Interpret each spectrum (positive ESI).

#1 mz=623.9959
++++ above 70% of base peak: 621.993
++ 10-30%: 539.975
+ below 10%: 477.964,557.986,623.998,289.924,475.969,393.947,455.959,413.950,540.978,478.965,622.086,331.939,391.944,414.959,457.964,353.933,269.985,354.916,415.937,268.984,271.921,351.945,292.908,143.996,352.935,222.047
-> Reads as inorganic or metal-containing ion. tR 896 s.

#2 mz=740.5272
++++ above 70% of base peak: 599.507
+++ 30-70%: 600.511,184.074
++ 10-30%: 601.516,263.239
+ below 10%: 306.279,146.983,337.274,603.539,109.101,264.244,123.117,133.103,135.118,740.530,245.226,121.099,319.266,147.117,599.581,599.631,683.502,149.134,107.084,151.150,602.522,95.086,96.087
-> Precursor loses C2H8NO4P to 599.507. Tentative composition C41H75NO8P+. A better scan would help confirm this. tR 693 s.

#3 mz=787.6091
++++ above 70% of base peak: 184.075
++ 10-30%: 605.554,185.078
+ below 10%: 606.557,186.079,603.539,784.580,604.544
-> Tentative composition C44H85NO8P+. Likely class: Glycerophospholipids. What was isolated is the M+1 isotope of that ion. tR 704 s.

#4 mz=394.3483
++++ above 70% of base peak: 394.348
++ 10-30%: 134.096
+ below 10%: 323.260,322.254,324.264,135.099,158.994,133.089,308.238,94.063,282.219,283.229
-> Main product ions: 322.254 C23H32N+, 308.238 C22H30N+, 134.096 C9H12N+. C28H44N+; most likely C28H43N as [M+H]+. No structure assigned. tR 740 s.
Chance of each structure for C28H43N [M+H]+: DODPA, CC(C)(C)CC(C)(C)c1ccc(Nc2ccc(C(C)(C)CC(C)(C)C)cc2)cc1 30% | CCCCCC(C)(C)c1ccc(Nc2ccc(C(C)(C)CCCCC)cc2)cc1 12% | CCC(C)(C)C(C)(C)c1ccc(Nc2ccc(C(C)(C)C(C)(C)CC)cc2)cc1 4% | none of these 54%

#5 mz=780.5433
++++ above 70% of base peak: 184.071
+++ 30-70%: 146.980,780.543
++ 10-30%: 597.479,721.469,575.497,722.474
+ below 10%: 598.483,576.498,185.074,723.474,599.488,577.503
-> Precursor loses C3H9N to 721.469. Tentative composition C42H80NNaO8P+. Likely class: Glycerophospholipids. tR 734 s.

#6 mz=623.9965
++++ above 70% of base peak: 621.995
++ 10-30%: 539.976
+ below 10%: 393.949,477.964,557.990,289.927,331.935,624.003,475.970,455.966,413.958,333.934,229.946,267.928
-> Reads as inorganic or metal-containing ion. tR 835 s.

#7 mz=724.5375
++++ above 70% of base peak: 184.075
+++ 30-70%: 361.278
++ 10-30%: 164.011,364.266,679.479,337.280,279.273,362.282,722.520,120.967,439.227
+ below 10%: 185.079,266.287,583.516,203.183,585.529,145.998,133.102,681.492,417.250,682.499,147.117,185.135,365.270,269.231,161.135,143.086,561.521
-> Precursor loses C2H7N to 679.479. By mass alone: 147.117 C11H15+, 143.086 C11H11+, 133.102 C10H13+. tR 745 s.

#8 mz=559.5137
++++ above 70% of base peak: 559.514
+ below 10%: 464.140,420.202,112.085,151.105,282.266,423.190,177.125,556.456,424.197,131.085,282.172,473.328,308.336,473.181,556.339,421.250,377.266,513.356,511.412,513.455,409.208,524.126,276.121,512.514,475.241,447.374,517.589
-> The ion is C34H68N2NaO2+. Another ion of the same compound would help confirm this. tR 792 s.

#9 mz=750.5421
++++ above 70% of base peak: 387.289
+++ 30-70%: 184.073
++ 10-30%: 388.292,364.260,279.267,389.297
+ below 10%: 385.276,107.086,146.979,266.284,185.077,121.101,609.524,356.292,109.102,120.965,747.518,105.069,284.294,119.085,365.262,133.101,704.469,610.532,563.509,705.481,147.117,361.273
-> Tentative composition C43H77NO7P+. A better scan would help confirm this. tR 739 s.

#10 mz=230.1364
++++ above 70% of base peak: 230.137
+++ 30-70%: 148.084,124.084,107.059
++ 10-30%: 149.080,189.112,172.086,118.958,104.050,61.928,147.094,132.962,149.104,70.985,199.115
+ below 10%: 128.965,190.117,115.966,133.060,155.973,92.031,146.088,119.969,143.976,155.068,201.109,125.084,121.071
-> Not annotated. tR 978 s.

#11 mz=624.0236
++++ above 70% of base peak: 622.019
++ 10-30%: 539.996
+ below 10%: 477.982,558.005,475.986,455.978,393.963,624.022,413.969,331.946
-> Reads as inorganic or metal-containing ion. A better scan would help confirm this. tR 689 s.

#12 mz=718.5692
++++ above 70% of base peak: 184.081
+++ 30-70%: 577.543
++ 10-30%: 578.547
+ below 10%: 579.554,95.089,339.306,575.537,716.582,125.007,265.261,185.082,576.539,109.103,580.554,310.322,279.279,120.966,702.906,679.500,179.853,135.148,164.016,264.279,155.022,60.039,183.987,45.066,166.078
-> Tentative composition C40H81NO7P+. A better scan would help confirm this. tR 754 s.

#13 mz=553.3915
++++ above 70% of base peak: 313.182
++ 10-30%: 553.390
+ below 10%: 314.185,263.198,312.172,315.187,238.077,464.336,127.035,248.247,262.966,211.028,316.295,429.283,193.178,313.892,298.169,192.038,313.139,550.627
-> Tentative composition C30H58NaO5S+. tR 740 s.
Chance of each structure for C30H58O5S [M+Na]+: Didodecyl 3,3'-sulphinylbispropionate, CCCCCCCCCCCCOC(=O)CC[S+]([O-])CCC(=O)OCCCCCCCCCCCC 26% | none of these 74%

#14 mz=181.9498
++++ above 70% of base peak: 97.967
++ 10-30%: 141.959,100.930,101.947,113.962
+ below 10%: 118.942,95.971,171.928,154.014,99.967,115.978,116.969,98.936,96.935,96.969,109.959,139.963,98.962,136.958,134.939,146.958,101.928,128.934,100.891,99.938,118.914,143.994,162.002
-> Reads as inorganic or metal-containing ion. A better scan would help confirm this. tR 1004 s.

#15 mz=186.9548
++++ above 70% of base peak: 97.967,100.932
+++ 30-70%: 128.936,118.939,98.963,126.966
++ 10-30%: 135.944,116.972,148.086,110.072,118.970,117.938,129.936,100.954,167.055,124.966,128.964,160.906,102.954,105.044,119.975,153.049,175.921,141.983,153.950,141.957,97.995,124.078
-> Reads as inorganic or metal-containing ion. A better scan would help confirm this. tR 995 s.

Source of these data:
Species: Homo sapiens
Acquired on: maXis
Study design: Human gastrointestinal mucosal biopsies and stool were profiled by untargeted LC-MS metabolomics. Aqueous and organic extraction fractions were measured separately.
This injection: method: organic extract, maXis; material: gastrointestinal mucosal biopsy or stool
Data set: Human dataset
Accession: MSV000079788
